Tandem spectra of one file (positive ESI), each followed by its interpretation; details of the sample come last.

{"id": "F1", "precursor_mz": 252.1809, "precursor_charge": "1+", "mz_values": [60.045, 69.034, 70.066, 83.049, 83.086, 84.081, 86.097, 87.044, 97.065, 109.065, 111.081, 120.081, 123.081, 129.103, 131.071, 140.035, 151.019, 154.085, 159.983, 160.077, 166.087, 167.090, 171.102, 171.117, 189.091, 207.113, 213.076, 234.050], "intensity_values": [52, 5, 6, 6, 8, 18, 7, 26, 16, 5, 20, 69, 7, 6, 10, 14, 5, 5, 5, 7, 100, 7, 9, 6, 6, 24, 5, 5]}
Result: Tentative composition C11H26NO5+. RT = 53 s.
Peak formulas, by exact mass: 171.102 C9H15O3+ loss of C2H11NO2 | 131.071 C6H11O3+ | 120.081 C8H10N+ | 111.081 C7H11O+ | 109.065 C7H9O+ | 97.065 C6H9O+ | 87.044 C4H7O2+ | 86.097 C5H12N+ | 84.081 C5H10N+ | 83.086 C6H11+ | 83.049 C5H7O+ | 70.066 C4H8N+ | 69.034 C4H5O+ | 60.045 C2H6NO+

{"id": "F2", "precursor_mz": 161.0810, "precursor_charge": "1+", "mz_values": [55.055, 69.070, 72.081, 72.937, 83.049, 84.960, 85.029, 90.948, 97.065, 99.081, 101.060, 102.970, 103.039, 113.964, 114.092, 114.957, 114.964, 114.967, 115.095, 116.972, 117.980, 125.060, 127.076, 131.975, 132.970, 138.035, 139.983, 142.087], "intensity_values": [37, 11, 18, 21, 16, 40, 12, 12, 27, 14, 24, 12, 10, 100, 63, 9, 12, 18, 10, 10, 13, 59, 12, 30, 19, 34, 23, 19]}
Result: Ion C7H13O4+, likely [M+H]+ of C7H12O4; structure open. Some main peaks are unassigned, so the spectrum may be mixed. RT = 57 s

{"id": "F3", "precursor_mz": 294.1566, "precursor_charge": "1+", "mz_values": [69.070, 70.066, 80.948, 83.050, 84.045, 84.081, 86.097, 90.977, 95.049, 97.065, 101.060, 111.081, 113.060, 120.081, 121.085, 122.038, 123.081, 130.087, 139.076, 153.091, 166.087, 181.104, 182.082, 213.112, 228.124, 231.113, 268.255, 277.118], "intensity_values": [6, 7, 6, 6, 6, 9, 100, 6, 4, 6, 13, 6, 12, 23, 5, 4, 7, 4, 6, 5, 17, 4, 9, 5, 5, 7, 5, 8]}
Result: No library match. No formula scored well. Low-mass fragments fit 120.081 C8H10N+, 113.060 C6H9O2+, 111.081 C7H11O+, 101.060 C5H9O2+, 97.065 C6H9O+, 86.097 C5H12N+, 84.081 C5H10N+, 84.045 C4H6NO+, 83.050 C5H7O+, 70.066 C4H8N+, 69.070 C5H9+. RT = 72 s

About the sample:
Organism: Mus musculus
Mass spectrometer: Q Exactive
Preparation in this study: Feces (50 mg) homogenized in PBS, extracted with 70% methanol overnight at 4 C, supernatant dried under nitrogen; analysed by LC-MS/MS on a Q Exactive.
Treatment: mono-colonized with Bacteroides massiliensis
Material: feces
Title: Mono-Colonized GF Reporter Mice
